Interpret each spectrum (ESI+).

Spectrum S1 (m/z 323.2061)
strong (>30%): 59.049 [C3H7O+] 131.070 [C6H11O3+]
medium (5-30%): 80.030 103.075 [C5H11O2+] 109.064 [C7H9O+] 114.935 116.069 161.095 [C11H13O+] 187.111 199.949 217.120 259.132 291.155 305.137 317.095
weak (<5%): 98.959 116.076 139.880
-> Likely formula C15H30O7 ([M+H]+, ion C15H31O7+). This scan alone may not settle the call. Confidence 0.81. It comes off at 8.7 min.

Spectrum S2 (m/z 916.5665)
strong (>30%): 89.059 [C4H9O2+ (piece *CCOCCO)] 133.086 [C6H13O3+ (piece *CCOCCOCCO)]
medium (5-30%): 87.044 [C4H7O2+] 177.111 [C8H17O4+ (piece *CCOCCOCCOCCO)]
-> [M+NH4]+ of C40H82O21, probably OCCOCCOCCOCCOCCOCCOCCOCCOCCOCCOCCOCCOCCOCCOCCOCCOCCOCCOCCOCCO. Likely class: Organooxygen compounds. Confidence 0.75. It comes off at 8.9 min.
Structure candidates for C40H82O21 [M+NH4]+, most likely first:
OCCOCCOCCOCCOCCOCCOCCOCCOCCOCCOCCOCCOCCOCCOCCOCCOCCOCCOCCOCCO (0.75)
none of these (0.25)

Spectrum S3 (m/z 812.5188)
strong (>30%): 89.059 [C4H9O2+] 133.086 [C6H13O3+]
medium (5-30%): 87.044 [C4H7O2+]
weak (<5%): 107.070 [C4H11O3+] 131.070 [C6H11O3+] 177.112 [C8H17O4+]
-> Likely formula C36H74O18 ([M+NH4]+, ion C36H78NO18+). Likely class: Organooxygen compounds. Confidence 0.88. It comes off at 8.3 min.
Structure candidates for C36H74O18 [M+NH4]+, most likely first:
CCC(COCCOCCOCCOCCOCCO)(COCCOCCOCCOCCOCCO)COCCOCCOCCOCCOCCO (0.30)
CCC(COCCOCCOCCOCCO)(COCCOCCOCCOCCO)COCCOCCOCCOCCOCCOCCOCCO (in silico) (0.05)
CCC(CO)(COCCOCCOCCOCCOCCOCCOCCO)COCCOCCOCCOCCOCCOCCOCCOCCO (in silico) (0.04)
none of these (0.61)

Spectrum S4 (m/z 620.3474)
strong (>30%): 117.054 [C5H9O3+]
medium (5-30%): 59.049 [C3H7O+] 89.059 [C4H9O2+] 101.059 [C5H9O2+] 113.059 [C6H9O2+] 204.091
weak (<5%): 87.044 [C4H7O2+] 94.898 96.944 114.023 145.084 178.931 204.806 220.011 330.677 337.763 346.081 367.237 402.202 413.148
-> Likely formula C26H50O15 ([M+NH4]+, ion C26H54NO15+). Likely class: Carboxylic acids and derivatives. Confidence 0.75. It comes off at 9.5 min.
Structure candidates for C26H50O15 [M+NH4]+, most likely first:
O=C(O)CCOCCOCCOCCOCCOCCOCCOCCOCCOCCOCCOCCC(=O)O (0.44)
COC(=O)COCCOCCOCCOCCOCCOCCOCCOCCOCCOCCOCCC(=O)O (0.05)
COCC1OC(OC(CO)C(OC)C(CO)OC2OC(COC)C(OC)C(OC)C2OC)C(OC)C(OC)C1OC (0.04)
none of these (0.47)

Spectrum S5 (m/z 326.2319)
strong (>30%): 76.039 [C2H6NO2+] 81.070 [C6H9+] 95.085 [C7H11+] 109.101 [C8H13+] 121.101 [C9H13+] 233.190 [C16H25O+] 251.200 [C16H27O2+]
medium (5-30%): 67.054 [C5H7+] 69.069 [C5H9+] 79.054 [C6H7+] 83.085 [C6H11+] 93.069 [C7H9+] 97.101 [C7H13+] 107.085 [C8H11+] 111.080 [C7H11O+] 119.085 [C9H11+] 123.117 [C9H15+] 125.096 [C8H13O+] 131.085 [C10H11+] 133.101 [C10H13+] 135.117 [C10H15+] 137.096 [C9H13O+] 137.132 [C10H17+] 139.112 [C9H15O+] 145.102 147.117 [C11H15+] 149.132 [C11H17+] 151.111 [C10H15O+] 159.117 [C12H15+] 173.132 [C13H17+] 196.133 [C11H18NO2+] 203.126 [C10H19O4+] 205.195 [C15H25+] 215.179 [C16H23+] 223.206 280.227 [C17H30NO2+]
-> Tentatively the lipid FA 16:2;O amide of glycine (C18H31NO4, [M+H]+). Confidence 0.70. It comes off at 8.9 min.

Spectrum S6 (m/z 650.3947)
strong (>30%): 87.044 [C4H7O2+] 89.059 [C4H9O2+]
medium (5-30%): 133.086 [C6H13O3+]
weak (<5%): 131.070 [C6H11O3+]
-> [M+NH4]+ of C28H56O15, probably CC(=O)OCCOCCOCCOCCOCCOCCOCCOCCOCCOCCOCCOCCOCCO. Confidence 0.75. It comes off at 8.6 min.
Structure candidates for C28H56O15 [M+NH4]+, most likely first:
CC(=O)OCCOCCOCCOCCOCCOCCOCCOCCOCCOCCOCCOCCOCCO (0.75)
none of these (0.25)

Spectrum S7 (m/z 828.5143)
strong (>30%): 89.059 [C4H9O2+ (piece *CCOCCO)] 133.086 [C6H13O3+ (piece *CCOCCOCCO)]
medium (5-30%): 87.044 [C4H7O2+] 131.070 [C6H11O3+]
weak (<5%): 107.070 [C4H11O3+ (piece *OCCOCCO)] 177.112 [C8H17O4+ (piece *CCOCCOCCOCCO)]
-> [M+NH4]+ of C36H74O19, probably OCCOCCOCCOCCOCCOCCOCCOCCOCCOCCOCCOCCOCCOCCOCCOCCOCCOCCO. Likely class: Organooxygen compounds. Confidence 0.70. It comes off at 8.5 min.
Structure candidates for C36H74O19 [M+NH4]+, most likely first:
OCCOCCOCCOCCOCCOCCOCCOCCOCCOCCOCCOCCOCCOCCOCCOCCOCCOCCO (0.70)
none of these (0.30)

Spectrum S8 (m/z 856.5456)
strong (>30%): 89.059 [C4H9O2+] 133.086 [C6H13O3+]
medium (5-30%): 87.044 [C4H7O2+] 107.070 [C4H11O3+] 177.112 [C8H17O4+]
weak (<5%): 117.090 [C6H13O2+] 131.070 [C6H11O3+]
-> Tentative composition C38H82NO19+. Likely class: Organooxygen compounds. Confidence 0.66. It comes off at 8.5 min.
Structure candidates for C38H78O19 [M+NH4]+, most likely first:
CCC(CO)(COCCOCCOCCOCCOCCOCCOCCOCCO)COCCOCCOCCOCCOCCOCCOCCOCCO (in silico) (0.08)
OCCOCCOCCOCCOCCOCCOCCOCCOCCCCOCCOCCOCCOCCOCCOCCOCCOCCOCCO (0.04)
none of these (0.88)

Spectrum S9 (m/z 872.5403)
strong (>30%): 89.059 [C4H9O2+ (piece *CCOCCO)] 133.086 [C6H13O3+ (piece *CCOCCOCCO)]
medium (5-30%): 87.044 [C4H7O2+] 131.070 [C6H11O3+] 177.112 [C8H17O4+ (piece *CCOCCOCCOCCO)]
weak (<5%): 107.069 [C4H11O3+ (piece *OCCOCCO)]
-> [M+NH4]+ of C38H78O20, probably OCCOCCOCCOCCOCCOCCOCCOCCOCCOCCOCCOCCOCCOCCOCCOCCOCCOCCOCCO. Likely class: Organooxygen compounds. Confidence 0.73. It comes off at 8.7 min.
Structure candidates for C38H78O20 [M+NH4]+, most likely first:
OCCOCCOCCOCCOCCOCCOCCOCCOCCOCCOCCOCCOCCOCCOCCOCCOCCOCCOCCO (0.73)
none of these (0.27)

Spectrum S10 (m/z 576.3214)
strong (>30%): 101.059 [C5H9O2+] 117.054 [C5H9O3+]
medium (5-30%): 59.049 [C3H7O+] 89.059 [C4H9O2+] 133.086 [C6H13O3+] 166.122 [C10H16NO+]
weak (<5%): 161.080 [C7H13O4+]
-> [M+NH4]+ of C24H46O14; best candidate, uncertain: COC(=O)COCCOCCOCCOCCOCCOCCOCCOCCOCCOCC(=O)OC. Likely class: Carboxylic acids and derivatives. This scan alone may not settle the call. Confidence 0.51. It comes off at 9.2 min.
Structure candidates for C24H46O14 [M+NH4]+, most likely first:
COC(=O)COCCOCCOCCOCCOCCOCCOCCOCCOCCOCC(=O)OC (0.51)
O=C(O)CCOCCOCCOCCOCCOCCOCCOCCOCCOCCOCCC(=O)O (0.06)
none of these (0.43)

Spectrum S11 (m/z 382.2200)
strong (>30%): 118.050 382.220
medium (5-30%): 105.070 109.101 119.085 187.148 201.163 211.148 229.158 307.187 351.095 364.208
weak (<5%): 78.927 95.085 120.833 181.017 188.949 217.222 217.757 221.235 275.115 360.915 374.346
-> Losses from the precursor: H2O to 364.208, C2H5NO2 to 307.187. Small ions: 119.085 C9H11+, 118.050 C4H8NO3+, 109.101 C8H13+, 105.070 C8H9+, 95.085 C7H11+. Tentative formulas, best first: C18H33NNaO6+ (59% of fragment height). It comes off at 9.4 min.

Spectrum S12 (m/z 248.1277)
strong (>30%): 148.039 [C8H6NO2+] 149.023 [C8H5O3+ (piece *C(=O)c1ccccc1C(=O)O)]
medium (5-30%): 83.085 [C6H11+ (piece *C1CCCCC1)] 100.112 [C6H14N+ (piece *NC1CCCCC1)] 230.117 [C14H16NO2+]
-> [M+H]+ of C14H17NO3, probably 2-(cyclohexylcarbamoyl)benzoic acid, O=C(O)c1ccccc1C(=O)NC1CCCCC1. Likely class: Benzene and substituted derivatives. Confidence 0.76. It comes off at 9.2 min.
Structure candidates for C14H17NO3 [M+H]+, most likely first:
2-(cyclohexylcarbamoyl)benzoic acid, O=C(O)c1ccccc1C(=O)NC1CCCCC1 (0.76)
none of these (0.24)

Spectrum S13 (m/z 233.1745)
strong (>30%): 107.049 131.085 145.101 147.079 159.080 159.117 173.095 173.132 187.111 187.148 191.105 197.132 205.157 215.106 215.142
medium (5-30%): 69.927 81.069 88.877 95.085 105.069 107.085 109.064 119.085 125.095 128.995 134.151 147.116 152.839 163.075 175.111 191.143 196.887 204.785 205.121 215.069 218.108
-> Tentative composition C12H25O4+. This spectrum alone may not be enough to confirm it. It comes off at 9.6 min.

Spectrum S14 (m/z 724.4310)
strong (>30%): 73.028 [C3H5O2+] 89.059 [C4H9O2+] 133.086 [C6H13O3+]
medium (5-30%): 51.943 64.932 76.098 87.044 [C4H7O2+] 116.109 117.053 [C5H9O3+] 141.990 147.165 202.842 369.423 422.953 508.755 686.858 687.110
-> Likely formula C31H62O17 ([M+NH4]+, ion C31H66NO17+). This scan alone may not settle the call. Confidence 0.89. It comes off at 8.8 min.
Structure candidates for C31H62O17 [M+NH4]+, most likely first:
COC(=O)COCCOCCOCCOCCOCCOCCOCCOCCOCCOCCOCCOCCOCCOCCO (0.30)
O=C(O)CCOCCOCCOCCOCCOCCOCCOCCOCCOCCOCCOCCOCCOCCOCCO (0.07)
none of these (0.63)

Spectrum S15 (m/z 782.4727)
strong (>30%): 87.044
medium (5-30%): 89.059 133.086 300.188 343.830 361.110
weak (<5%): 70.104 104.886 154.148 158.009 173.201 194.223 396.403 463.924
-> Small ions: 133.086 C6H13O3+, 89.059 C4H9O2+, 87.044 C4H7O2+. It comes off at 9.4 min.

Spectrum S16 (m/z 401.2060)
strong (>30%): 234.112 [C13H16NO3+] 401.206 [C22H29N2O5+ (precursor)]
medium (5-30%): 74.060 [C3H8NO+] 135.080 [C9H11O+] 161.096 [C11H13O+] 173.096 [C12H13O+]
-> Likely formula C22H28N2O5 ([M+H]+, ion C22H29N2O5+). Confidence 0.87. It comes off at 8.6 min.
Structure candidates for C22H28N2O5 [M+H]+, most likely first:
CC(Cc1ccc(OCC2CNC(=O)O2)cc1)NCC(O)COc1ccccc1 (in silico) (0.20)
none of these (0.80)

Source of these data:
Source given for the study: environmental samples
Instrument: Q Exactive
Preparation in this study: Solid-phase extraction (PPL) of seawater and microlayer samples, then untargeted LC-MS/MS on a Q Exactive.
Extract: solid-phase extraction (PPL)
Material: sea surface microlayer
Setting: seaspray mesocosm
Study: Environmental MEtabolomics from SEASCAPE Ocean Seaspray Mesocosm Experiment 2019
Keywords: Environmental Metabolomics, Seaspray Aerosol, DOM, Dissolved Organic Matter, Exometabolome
